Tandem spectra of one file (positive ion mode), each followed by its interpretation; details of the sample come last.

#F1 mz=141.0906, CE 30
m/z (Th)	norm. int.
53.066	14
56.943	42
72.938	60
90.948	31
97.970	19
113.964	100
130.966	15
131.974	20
Likely formula C8H12O2 ([M+H]+, ion C8H13O2+). Some main peaks are unassigned, so the spectrum may be mixed. Observed at 5.2 min.

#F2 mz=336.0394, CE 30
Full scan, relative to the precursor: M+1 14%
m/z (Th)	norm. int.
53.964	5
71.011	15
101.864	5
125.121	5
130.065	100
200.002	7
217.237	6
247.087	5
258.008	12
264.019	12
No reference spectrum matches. No confident formula. Small ions: 130.065 C9H8N+. Possible markers: 130.065 (indole methylene). Observed at 5.2 min.

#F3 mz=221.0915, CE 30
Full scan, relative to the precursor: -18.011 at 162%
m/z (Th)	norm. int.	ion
58.066	6	C3H8N+
90.056	6	C3H8NO2+
97.065	4
115.075	4
125.060	5	C7H9O2+ (loss of C4H4N2O)
130.065	6	C9H8N+ (loss of C2H5NO3)
143.070	3
146.061	23	C9H8NO+ (loss of C2H5NO2)
147.064	4
158.061	19	C10H8NO+ (loss of CH5NO2)
161.097	8
167.107	4
175.087	100	C10H11N2O+ (loss of CH2O2)
176.092	3
177.091	4
185.078	3
204.065	6	C11H10NO3+ (loss of NH3)
205.159	4
[M+H]+ of C11H12N2O3; best candidate, uncertain: Oxindolylalanine, NC(CC1C(=O)Nc2ccccc21)C(=O)O. Estimated probability 0.53. Observed at 5.2 min.
Chance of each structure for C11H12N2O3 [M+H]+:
Oxindolylalanine, NC(CC1C(=O)Nc2ccccc21)C(=O)O 0.53
5-hydroxy-l-tryptophan, NC(Cc1c[nH]c2ccc(O)cc12)C(=O)O 0.04
none of these 0.43

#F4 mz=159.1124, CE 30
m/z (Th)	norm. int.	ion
57.071	4
70.030	2
72.045	100	C3H6NO+ (loss of C4H9NO)
72.938	4
73.048	2
90.948	2
95.086	2
102.091	2
113.060	4
114.055	48	C5H8NO2+ (loss of C2H7N)
116.967	1
118.065	3
130.065	6
130.982	3
132.082	20
141.959	2
142.065	3
144.998	4
Tentatively N,N-dimethylmorpholine-4-carboxamide, CN(C)C(=O)N1CCOCC1 or a related isomer (C7H14N2O2, [M+H]+). Estimated probability 0.51. Observed at 5.3 min.
Chance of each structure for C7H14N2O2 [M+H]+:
N,N-dimethylmorpholine-4-carboxamide, CN(C)C(=O)N1CCOCC1 0.39
none of these 0.61

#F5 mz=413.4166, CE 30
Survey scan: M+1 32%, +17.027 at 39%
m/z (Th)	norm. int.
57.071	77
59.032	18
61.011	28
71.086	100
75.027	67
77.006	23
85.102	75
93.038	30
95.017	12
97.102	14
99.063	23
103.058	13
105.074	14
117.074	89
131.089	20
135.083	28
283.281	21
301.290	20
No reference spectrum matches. No confident formula. Small ions: 97.102 C7H13+, 85.102 C6H13+, 71.086 C5H11+. Observed at 5.3 min.

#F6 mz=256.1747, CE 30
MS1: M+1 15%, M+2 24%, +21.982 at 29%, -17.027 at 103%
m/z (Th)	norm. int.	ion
57.071	9	C4H9+
58.066	10
60.923	7
69.071	10	C5H9+
69.884	8
72.068	7
81.071	12	C6H9+
89.060	100	C4H9O2+
95.086	12	C7H11+
97.102	8	C7H13+
109.101	9	C8H13+
111.118	7	C8H15+
121.101	6	C9H13+
133.086	70	C6H13O3+
140.144	16
161.097	52
239.149	28	C10H23O6+ (loss of NH3)
[M+NH4]+ of C10H22O6; best candidate, uncertain: pentaethylene glycol, OCCOCCOCCOCCOCCO. Likely class: Organooxygen compounds. Estimated probability 0.64. Observed at 5.3 min.
Chance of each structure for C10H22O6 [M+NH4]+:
pentaethylene glycol, OCCOCCOCCOCCOCCO 0.64
none of these 0.36

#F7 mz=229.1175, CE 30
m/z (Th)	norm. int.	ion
57.071	14	C4H9+
72.082	48	C4H10N+
81.071	6	C6H9+
84.045	48	C4H6NO+
86.097	12	C5H12N+
88.076	11	C4H10NO+
95.086	9	C7H11+
96.996	21
109.066	8	C7H9O+
116.071	19	C5H10NO2+
118.087	57	C5H12NO2+
123.080	6	C8H11O+
135.046	7
153.090	5
165.091	6
169.087	7	C9H13O3+ (loss of CH4N2O)
183.112	100
203.913	5
Likely formula C10H16N2O4 ([M+H]+, ion C10H17N2O4+). Likely class: Carboxylic acids and derivatives. Estimated probability 0.92. Observed at 5.3 min.
Chance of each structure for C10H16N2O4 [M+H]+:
Pyroglutamylvaline, CC(C)C(NC(=O)C1CCC(=O)N1)C(=O)O 0.14
none of these 0.86

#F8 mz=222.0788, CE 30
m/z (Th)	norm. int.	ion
58.066	2
72.057	1
98.061	18	C5H8NO+
102.055	2
109.101	1
119.050	1
123.118	1
144.066	100	C6H10NO3+ (loss of C2H6OS)
145.070	3
149.023	2
161.095	2
161.961	1
177.127	2
178.124	3
179.971	1
216.861	1
Likely formula C8H15NO4S ([M+H]+, ion C8H16NO4S+). Likely class: Carboxylic acids and derivatives. Estimated probability 0.74. Observed at 5.3 min.
Chance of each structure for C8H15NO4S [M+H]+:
2-acetamido-4-(2-hydroxyethylsulfanyl)butanoic acid, CC(=O)NC(CCSCCO)C(=O)O 0.28
2-acetamido-4-ethylsulfinylbutanoic acid, CCS(=O)CCC(NC(C)=O)C(=O)O 0.14
none of these 0.58

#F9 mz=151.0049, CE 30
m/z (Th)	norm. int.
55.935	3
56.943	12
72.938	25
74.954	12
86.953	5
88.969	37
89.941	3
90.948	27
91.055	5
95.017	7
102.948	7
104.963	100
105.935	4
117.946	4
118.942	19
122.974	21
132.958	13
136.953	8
Reads as inorganic or metal-containing ion. Estimated probability 0.80. Observed at 5.3 min.

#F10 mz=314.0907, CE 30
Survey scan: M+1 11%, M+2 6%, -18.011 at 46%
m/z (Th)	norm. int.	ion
57.071	3
61.011	2
71.086	3
75.027	2
85.102	2
97.029	47	C5H5O2+
98.032	1
117.074	2
136.062	100	C5H6N5+
137.067	3
143.016	4	C6H7O2S+
161.027	2
164.057	4
178.071	3
179.038	2
250.094	1
296.081	4
314.089	4	C11H16N5O4S+ precursor
Likely formula C11H15N5O4S ([M+H]+, ion C11H16N5O4S+). Likely class: 5'-deoxyribonucleosides. Estimated probability 0.99. Observed at 5.4 min.
Chance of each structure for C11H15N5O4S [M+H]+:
5'-Deoxy-5'-(methylsulfinyl)adenosine, C[S+]([O-])CC1OC(n2cnc3c(N)ncnc32)C(O)C1O 0.30
none of these 0.70

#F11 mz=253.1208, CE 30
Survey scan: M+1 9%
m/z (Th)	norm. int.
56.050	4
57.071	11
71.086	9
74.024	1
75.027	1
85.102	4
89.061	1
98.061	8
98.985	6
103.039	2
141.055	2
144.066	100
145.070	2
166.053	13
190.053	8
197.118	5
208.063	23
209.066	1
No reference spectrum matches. Formula candidates: C9H21N2O4S+ (50% of fragment height). Small ions: 98.061 C5H8NO+, 71.086 C5H11+. Observed at 5.4 min.

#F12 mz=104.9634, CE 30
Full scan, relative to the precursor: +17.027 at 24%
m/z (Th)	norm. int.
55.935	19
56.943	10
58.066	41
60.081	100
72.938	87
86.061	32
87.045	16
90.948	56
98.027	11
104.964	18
Probably not a sample metabolite as such: iron adduct ion, FeCH5O2+. Estimated probability 0.97. Observed at 5.4 min.

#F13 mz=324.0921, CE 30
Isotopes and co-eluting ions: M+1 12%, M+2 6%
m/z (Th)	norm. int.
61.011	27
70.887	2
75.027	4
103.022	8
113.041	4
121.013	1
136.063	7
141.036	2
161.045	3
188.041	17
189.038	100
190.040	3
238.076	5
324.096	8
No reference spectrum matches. Formula candidates: C15H19ClN3OS+ (61% of fragment height). Small ions: 136.063 C5H6N5+. Observed at 5.4 min.

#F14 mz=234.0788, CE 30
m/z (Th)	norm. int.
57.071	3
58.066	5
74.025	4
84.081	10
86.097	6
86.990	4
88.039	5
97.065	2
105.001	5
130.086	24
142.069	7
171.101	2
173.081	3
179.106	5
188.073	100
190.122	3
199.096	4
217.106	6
Likely formula C9H15NO4S ([M+H]+, ion C9H16NO4S+). Observed at 5.4 min.

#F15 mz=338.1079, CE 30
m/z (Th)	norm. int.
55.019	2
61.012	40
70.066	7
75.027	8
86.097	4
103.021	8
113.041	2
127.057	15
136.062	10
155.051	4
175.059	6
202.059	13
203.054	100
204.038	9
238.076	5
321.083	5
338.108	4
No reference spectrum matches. No confident formula. Small ions: 136.062 C5H6N5+, 70.066 C4H8N+. Observed at 5.4 min.

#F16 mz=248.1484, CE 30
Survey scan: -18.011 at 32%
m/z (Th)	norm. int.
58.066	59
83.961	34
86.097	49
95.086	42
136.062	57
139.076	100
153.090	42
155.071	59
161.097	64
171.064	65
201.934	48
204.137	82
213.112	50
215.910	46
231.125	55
Ion formula probably C11H22NO5+. Observed at 5.4 min.

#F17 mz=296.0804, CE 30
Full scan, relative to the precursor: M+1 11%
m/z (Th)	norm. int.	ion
61.012	5	C2H5S+
75.027	2
97.029	2
113.024	2
135.054	2
136.062	100	C5H6N5+
137.067	2
143.017	54	C6H7O2S+
161.027	6	C6H9O3S+
162.077	4
176.056	4
178.072	27
190.073	2
206.068	3
220.082	6
248.077	23
278.073	16
296.081	85	C11H14N5O3S+ precursor
Likely formula C11H13N5O3S ([M+H]+, ion C11H14N5O3S+). Estimated probability 0.76. Observed at 5.4 min.
Chance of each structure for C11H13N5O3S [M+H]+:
CSC=C1OC(n2cnc3c(N)ncnc32)C(O)C1O 0.47
none of these 0.53

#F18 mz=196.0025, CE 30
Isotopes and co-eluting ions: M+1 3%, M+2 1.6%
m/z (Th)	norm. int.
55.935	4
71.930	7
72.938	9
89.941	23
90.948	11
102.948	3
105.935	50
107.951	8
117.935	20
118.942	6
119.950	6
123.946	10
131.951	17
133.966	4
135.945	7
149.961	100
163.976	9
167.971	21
Reads as inorganic or metal-containing ion. Estimated probability 0.80. Observed at 5.4 min.

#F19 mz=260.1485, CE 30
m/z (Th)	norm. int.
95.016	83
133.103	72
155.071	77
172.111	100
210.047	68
Ion formula probably C12H22NO5+. Observed at 5.4 min.

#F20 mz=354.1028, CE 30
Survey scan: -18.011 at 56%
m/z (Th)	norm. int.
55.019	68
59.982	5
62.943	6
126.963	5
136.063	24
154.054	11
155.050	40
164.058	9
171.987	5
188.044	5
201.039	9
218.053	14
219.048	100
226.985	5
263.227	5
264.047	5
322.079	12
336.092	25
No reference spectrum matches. No confident formula. Losses from the precursor: CH4O to 322.079. Small ions: 164.058 C6H6N5O+, 136.063 C5H6N5+. Possible markers: 136.063 (protonated adenine). Observed at 5.4 min.

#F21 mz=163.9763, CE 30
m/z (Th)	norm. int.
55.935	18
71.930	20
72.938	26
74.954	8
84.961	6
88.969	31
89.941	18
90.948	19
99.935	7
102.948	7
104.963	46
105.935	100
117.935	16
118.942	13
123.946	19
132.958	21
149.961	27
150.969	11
Reads as inorganic or metal-containing ion. Estimated probability 0.80. Observed at 5.4 min.

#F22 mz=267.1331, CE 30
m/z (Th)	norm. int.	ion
56.050	7	C3H6N+
57.071	4	C4H9+
58.066	5	C3H8N+
69.071	3
74.061	100	C3H8NO+
81.071	7	C6H9+
83.086	3
84.045	3
85.102	3
95.086	9	C7H11+
97.102	3
109.101	7	C8H13+
120.081	20	C8H10N+
123.117	3
136.062	50
166.087	57	C9H12NO2+
221.129	11	C12H17N2O2+ (loss of CH2O2)
267.134	4	C13H19N2O4+ precursor
Likely H-Thr-Phe-OH, CC(O)C(N)C(=O)NC(Cc1ccccc1)C(=O)O or a close isomer (C13H18N2O4, [M+H]+). Likely class: Carboxylic acids and derivatives. Estimated probability 0.76. Observed at 5.4 min.
Chance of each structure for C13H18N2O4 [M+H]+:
H-Thr-Phe-OH, CC(O)C(N)C(=O)NC(Cc1ccccc1)C(=O)O 0.76
none of these 0.24

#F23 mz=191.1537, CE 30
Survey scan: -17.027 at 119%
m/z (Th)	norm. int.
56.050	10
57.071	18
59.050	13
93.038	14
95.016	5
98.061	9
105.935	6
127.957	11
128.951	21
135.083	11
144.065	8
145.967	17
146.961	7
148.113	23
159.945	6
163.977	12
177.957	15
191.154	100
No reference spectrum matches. No confident formula. Small ions: 148.113 C10H14N+, 56.050 C3H6N+. Observed at 5.4 min.

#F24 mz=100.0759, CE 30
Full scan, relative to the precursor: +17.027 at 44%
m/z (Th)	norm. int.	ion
55.055	5	C4H7+ (loss of CH3NO)
56.050	1	C3H6N+ (loss of C2H4O)
58.029	4	C2H4NO+ (loss of C3H6)
69.034	3	C4H5O+ (loss of CH5N)
71.050	1	C4H7O+ (loss of CH3N)
72.045	1	C3H6NO+ (loss of C2H4)
82.066	1	C5H8N+ (loss of H2O)
83.086	8
100.076	100	C5H10NO+ precursor
Ion formula probably C5H10NO+. Estimated probability 0.85. Observed at 5.4 min.

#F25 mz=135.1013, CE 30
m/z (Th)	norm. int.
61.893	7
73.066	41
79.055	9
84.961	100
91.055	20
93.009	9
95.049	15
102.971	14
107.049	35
Ion formula C6H15O3+; adduct and structure open. Some main peaks are unassigned, so the spectrum may be mixed. The spectrum may be mixed. Observed at 5.4 min.

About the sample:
Source: Homo sapiens
Mass spectrometer: Agilent 6545 QTOF
Strain: MDA-MB-231
Material: breast cancer cells
Genotype: KDM2B knockdown (shKDM2B)
Extract: 80% methanol
This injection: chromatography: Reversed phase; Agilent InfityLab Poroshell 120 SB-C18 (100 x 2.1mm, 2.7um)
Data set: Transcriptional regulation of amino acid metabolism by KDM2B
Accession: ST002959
